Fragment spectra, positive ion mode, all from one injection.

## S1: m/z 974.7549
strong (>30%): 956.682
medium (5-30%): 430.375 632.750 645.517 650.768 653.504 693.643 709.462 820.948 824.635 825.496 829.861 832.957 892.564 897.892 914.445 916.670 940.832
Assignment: Ion formula probably C54H104NO13+. This scan alone may not settle the call. RT 24.2 min.

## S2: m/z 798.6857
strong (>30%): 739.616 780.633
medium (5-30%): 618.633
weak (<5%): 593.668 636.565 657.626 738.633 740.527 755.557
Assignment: Ion formula probably C47H92NO8+. This scan alone may not settle the call. Some main peaks are unassigned, so the spectrum may be mixed. RT 24.2 min.

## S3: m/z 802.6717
strong (>30%): 184.029 [C8H9O3P+•]
medium (5-30%): 759.581
weak (<5%): 167.958 760.584
Assignment: Composition C46H93NO7P+; not identified further. This scan alone may not settle the call. Estimated probability 0.92. RT 24.2 min.

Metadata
Source: Homo sapiens
Mass spectrometer: LTQ Orbitrap Velos
Preparation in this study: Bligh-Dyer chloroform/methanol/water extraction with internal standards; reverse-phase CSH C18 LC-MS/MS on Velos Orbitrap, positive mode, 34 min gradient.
Material: cells
Treatment: viral protein NSP1 plasmid
Time: 48 h
Strain: HEK293T
Study: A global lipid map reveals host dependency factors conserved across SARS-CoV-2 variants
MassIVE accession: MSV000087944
